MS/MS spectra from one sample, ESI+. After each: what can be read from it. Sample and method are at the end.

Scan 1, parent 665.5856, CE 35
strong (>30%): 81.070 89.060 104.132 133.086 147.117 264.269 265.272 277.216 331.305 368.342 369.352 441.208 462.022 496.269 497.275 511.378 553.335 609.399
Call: Ion formula probably C45H77O3+. This scan alone may not settle the call. Much of the strong signal is not assigned to this ion. The spectrum may be mixed. It comes off at 10.9 min.

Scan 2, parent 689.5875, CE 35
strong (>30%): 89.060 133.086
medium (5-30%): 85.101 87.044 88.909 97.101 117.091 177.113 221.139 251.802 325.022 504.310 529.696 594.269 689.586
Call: Small ions: 117.091 C6H13O2+, 97.101 C7H13+, 89.060 C4H9O2+, 87.044 C4H7O2+, 85.101 C6H13+. No formula scored well. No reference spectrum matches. The spectrum may be mixed. It comes off at 10.9 min.

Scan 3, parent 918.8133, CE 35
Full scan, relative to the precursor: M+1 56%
strong (>30%): 601.521 [C39H69O4+] 603.536 [C39H71O4+] 617.515 [C39H69O5+] 883.777 [C57H103O6+ loss of H2O + NH3]
medium (5-30%): 95.086 [C7H11+] 109.101 [C8H13+] 123.117 [C9H15+] 135.117 [C10H15+] 263.237 [C18H31O+] 265.253 [C18H33O+] 339.291 [C21H39O3+] 387.061 445.835 577.521 [C37H69O4+] 591.500 [C37H67O5+] 605.549 [C39H73O4+] 618.518 619.526
Call: Likely formula C57H104O7 ([M+NH4]+, ion C57H108NO7+). It comes off at 10.9 min.

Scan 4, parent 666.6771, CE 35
strong (>30%): 89.060 392.390 428.412 [C26H54NO3+] 648.666 [C43H86NO2+ loss of H2O]
medium (5-30%): 81.070 [C6H9+] 87.044 [C4H7O2+] 95.086 [C7H11+] 109.101 [C8H13+] 133.086 177.112 280.734 284.295 [C18H38NO+] 369.353 375.364 410.402 617.470 656.259 666.685
Call: Ion formula probably C43H88NO3+. The spectrum may be mixed. It comes off at 10.9 min.

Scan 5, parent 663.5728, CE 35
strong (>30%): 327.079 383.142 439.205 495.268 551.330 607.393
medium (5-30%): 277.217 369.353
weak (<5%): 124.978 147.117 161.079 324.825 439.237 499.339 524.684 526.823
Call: The ion is C45H75O3+. This scan alone may not settle the call. Much of the strong signal is not assigned to this ion. The spectrum may be mixed. It comes off at 10.9 min.

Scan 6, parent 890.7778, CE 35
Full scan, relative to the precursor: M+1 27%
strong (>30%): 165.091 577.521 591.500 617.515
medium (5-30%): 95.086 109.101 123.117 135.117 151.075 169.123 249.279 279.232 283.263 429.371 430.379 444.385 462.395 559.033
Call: Small ions: 169.123 C10H17O2+, 135.117 C10H15+, 123.117 C9H15+, 109.101 C8H13+, 95.086 C7H11+. No formula scored well. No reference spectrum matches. It comes off at 10.9 min.

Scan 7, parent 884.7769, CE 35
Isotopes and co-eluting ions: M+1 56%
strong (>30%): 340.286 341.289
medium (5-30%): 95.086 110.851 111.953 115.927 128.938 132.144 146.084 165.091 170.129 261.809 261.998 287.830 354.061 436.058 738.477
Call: Small ions: 170.129 C8H16N3O+, 165.091 C10H13O2+, 95.086 C7H11+. No formula scored well. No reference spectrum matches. It comes off at 10.9 min.

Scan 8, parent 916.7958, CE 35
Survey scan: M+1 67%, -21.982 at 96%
strong (>30%): 603.536 [C39H71O4+] 617.515 [C39H69O5+]
medium (5-30%): 95.086 [C7H11+] 109.101 [C8H13+] 146.108 149.133 [C11H17+] 160.946 169.123 [C10H17O2+] 177.143 201.893 257.094 279.232 [C18H31O2+] 333.897 429.995 487.311 490.279 622.580
weak (<5%): 93.872
Call: Ion formula probably C57H106NO7+. It comes off at 10.9 min.

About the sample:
Source: Homo sapiens
Mass spectrometer: Obitrap ID-X Tribrid
Sample metadata: material: tibial bone; decomposition stage: Skeletonised; time: 219 days post-mortem; method: reversed-phase C18, positive ESI, lipidomics; clinical group: deceased body donor
Project: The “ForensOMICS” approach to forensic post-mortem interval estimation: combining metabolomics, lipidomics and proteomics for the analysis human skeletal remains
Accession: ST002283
